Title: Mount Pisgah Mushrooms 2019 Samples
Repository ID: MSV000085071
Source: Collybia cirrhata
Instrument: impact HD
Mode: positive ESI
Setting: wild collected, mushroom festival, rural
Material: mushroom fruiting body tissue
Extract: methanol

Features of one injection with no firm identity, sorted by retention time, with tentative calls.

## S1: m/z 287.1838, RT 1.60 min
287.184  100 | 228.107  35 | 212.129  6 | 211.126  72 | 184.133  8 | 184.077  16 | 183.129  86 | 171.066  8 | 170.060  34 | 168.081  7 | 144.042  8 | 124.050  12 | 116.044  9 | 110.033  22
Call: Small ions: 124.050 C5H6N3O+. Formula: undetermined. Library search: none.

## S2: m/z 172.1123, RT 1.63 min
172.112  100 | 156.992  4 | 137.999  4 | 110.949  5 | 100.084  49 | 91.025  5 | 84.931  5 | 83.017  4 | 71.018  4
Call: Tentative composition C12H14N+.

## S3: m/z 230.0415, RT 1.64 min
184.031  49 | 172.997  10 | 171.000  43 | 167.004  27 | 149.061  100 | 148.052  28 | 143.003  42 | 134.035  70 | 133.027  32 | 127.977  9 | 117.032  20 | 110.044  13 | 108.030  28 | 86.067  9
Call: Formula: undetermined. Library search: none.

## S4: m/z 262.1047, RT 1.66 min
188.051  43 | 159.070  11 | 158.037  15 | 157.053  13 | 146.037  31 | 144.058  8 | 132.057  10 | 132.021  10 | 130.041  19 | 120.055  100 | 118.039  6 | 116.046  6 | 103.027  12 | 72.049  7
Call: Tentative composition C10H12N7O2+. A better scan would help confirm this.

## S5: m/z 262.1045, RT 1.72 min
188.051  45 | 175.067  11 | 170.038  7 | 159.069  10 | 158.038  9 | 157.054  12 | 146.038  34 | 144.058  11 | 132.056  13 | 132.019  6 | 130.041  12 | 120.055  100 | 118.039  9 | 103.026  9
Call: Fragment formulas: 132.056 C7H6N3+, 130.041 C7H4N3+, 120.055 C6H6N3+. Tentatively N#Cc1cc(C(=O)OCCN=[N+]=[N-])c(CN)c(N)n1 or a related isomer (C10H11N7O2, [M+H]+). Confidence 0.51.

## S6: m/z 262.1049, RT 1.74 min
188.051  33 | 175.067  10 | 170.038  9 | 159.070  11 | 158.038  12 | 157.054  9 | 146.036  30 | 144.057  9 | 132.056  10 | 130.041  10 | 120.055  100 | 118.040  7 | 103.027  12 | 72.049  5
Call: C10H12N7O2+; most likely C10H11N7O2 as [M+H]+. No structure assigned. A better scan would help confirm this. Confidence 0.75.

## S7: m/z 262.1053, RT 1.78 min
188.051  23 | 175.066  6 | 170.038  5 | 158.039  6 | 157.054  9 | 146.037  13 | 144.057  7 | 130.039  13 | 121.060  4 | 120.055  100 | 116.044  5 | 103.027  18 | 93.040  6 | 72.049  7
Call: Peaks explained: 130.039 C7H4N3+, 120.055 C6H6N3+. Tentatively N#Cc1cc(C(=O)OCCN=[N+]=[N-])c(CN)c(N)n1 or a related isomer (C10H11N7O2, [M+H]+). Confidence 0.51.

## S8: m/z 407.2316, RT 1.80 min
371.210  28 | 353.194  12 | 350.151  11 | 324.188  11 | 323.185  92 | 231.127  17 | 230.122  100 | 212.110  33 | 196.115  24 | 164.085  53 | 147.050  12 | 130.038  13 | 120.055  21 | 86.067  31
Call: Losses from the precursor: 2 H2O to 371.210. Formula: undetermined. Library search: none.

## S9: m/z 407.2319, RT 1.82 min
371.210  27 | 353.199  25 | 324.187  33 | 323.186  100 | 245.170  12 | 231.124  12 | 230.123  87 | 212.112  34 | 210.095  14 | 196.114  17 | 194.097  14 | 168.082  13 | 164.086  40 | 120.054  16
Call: Losses from the precursor: 2 H2O to 371.210, 3 H2O to 353.199. Small ions: 168.082 C12H10N+. Formula: undetermined. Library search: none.

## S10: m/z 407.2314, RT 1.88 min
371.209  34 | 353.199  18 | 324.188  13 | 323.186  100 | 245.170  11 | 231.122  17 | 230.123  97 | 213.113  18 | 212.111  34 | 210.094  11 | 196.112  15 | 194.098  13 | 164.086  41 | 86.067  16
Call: Losses from the precursor: 2 H2O to 371.209, 3 H2O to 353.199. Formula: undetermined. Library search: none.

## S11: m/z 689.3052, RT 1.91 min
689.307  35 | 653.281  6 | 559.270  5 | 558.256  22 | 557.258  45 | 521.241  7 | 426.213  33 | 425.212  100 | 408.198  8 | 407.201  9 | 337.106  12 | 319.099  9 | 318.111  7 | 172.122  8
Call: Formula candidates: C36H46N2NaO10+ 0.25. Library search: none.

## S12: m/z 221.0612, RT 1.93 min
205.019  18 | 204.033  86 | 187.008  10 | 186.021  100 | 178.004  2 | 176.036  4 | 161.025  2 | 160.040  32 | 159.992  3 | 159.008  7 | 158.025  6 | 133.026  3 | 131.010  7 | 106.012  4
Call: Probably not a sample metabolite as such: calcium adduct ion, CaC6H16N3OCl+. Confidence 0.66.

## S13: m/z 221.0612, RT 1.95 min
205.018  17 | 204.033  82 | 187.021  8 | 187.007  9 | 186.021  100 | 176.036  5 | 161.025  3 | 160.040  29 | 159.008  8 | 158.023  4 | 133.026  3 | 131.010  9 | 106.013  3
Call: Probably not a sample metabolite as such: calcium adduct ion, CaC6H16N3OCl+. Confidence 0.66.

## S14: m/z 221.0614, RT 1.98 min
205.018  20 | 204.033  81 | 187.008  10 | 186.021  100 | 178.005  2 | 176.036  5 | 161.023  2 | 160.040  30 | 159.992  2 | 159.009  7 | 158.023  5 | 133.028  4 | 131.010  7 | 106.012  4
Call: Probably not a sample metabolite as such: calcium adduct ion, CaC6H16N3OCl+. Confidence 0.66.

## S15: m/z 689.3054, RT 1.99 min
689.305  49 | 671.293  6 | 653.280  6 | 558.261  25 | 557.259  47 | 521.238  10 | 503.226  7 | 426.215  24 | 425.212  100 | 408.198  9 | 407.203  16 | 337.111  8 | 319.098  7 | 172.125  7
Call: Losses from the precursor: C5H8O4 to 557.259. Formula candidates: C36H46N2NaO10+ 0.30. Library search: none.

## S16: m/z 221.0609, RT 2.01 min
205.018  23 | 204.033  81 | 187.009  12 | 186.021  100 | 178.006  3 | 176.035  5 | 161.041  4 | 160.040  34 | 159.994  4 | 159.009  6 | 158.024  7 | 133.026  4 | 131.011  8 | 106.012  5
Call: Probably not a sample metabolite as such: calcium adduct ion, CaC6H16N3OCl+. Confidence 0.66.

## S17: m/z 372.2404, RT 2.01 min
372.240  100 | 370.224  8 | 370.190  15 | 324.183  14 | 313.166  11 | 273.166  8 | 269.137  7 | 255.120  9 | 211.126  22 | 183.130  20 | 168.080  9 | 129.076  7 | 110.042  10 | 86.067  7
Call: Losses from the precursor: C3H9N to 313.166. Formula: undetermined. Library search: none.

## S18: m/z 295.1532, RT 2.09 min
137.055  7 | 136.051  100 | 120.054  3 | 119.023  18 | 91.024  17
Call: Formula candidates: C16H23O5+ 0.10. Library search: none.

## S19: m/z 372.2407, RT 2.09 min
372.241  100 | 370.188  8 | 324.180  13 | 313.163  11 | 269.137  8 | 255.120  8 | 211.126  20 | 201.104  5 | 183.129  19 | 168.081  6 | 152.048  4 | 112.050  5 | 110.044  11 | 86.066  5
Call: Small ions: 112.050 C4H6N3O+. Formula: undetermined. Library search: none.

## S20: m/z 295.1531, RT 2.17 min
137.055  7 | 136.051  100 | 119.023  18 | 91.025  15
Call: Formula candidates: C16H23O5+ 0.14. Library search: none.

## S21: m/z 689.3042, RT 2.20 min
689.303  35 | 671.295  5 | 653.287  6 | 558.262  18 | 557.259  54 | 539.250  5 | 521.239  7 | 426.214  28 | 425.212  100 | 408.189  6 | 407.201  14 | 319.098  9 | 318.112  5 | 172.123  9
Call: Losses from the precursor: C5H8O4 to 557.259. Formula candidates: C36H46N2NaO10+ 0.16. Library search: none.

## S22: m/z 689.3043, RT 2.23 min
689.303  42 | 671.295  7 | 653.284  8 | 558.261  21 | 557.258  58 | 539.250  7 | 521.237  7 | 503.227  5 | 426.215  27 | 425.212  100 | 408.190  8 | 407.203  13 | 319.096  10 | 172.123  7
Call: Losses from the precursor: C5H8O4 to 557.258. Formula candidates: C36H46N2NaO10+ 0.17. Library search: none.

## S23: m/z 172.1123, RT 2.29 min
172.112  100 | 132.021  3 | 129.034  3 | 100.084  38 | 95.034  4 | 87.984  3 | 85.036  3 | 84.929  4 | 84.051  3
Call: Tentative composition C12H14N+.

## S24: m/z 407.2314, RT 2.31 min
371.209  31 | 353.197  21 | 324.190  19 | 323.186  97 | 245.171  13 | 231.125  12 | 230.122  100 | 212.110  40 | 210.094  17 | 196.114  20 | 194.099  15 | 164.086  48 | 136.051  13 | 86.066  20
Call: Losses from the precursor: 2 H2O to 371.209. Formula: undetermined. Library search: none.

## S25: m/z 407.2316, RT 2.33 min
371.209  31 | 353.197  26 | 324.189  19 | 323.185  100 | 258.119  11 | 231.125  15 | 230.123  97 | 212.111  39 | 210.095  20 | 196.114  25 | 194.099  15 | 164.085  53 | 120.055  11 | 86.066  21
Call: Losses from the precursor: 2 H2O to 371.209. Small ions: 120.055 C6H6N3+. Formula: undetermined. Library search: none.

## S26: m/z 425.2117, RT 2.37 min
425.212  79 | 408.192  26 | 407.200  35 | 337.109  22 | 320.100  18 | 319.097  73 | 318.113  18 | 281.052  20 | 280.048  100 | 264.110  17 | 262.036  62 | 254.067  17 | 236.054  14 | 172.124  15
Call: Losses from the precursor: H2O to 407.200. Formula: undetermined. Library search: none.

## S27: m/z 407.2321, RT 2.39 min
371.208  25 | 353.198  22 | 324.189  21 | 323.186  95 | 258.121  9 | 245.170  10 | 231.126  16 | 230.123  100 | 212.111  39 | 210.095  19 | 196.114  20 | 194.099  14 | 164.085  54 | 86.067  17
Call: Losses from the precursor: 3 H2O to 353.198. Formula: undetermined. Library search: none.

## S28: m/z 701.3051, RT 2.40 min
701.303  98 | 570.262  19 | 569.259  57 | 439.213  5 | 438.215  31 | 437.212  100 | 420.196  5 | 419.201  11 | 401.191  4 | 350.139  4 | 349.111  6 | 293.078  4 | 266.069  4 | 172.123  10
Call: Losses from the precursor: C5H8O4 to 569.259. Formula candidates: C37H46N2NaO10+ 0.08. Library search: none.

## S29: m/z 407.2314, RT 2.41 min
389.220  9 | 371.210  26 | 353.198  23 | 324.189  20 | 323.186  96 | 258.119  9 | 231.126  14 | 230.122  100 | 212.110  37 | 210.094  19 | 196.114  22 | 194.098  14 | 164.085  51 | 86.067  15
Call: Losses from the precursor: 2 H2O to 371.210, 3 H2O to 353.198. Formula: undetermined. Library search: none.
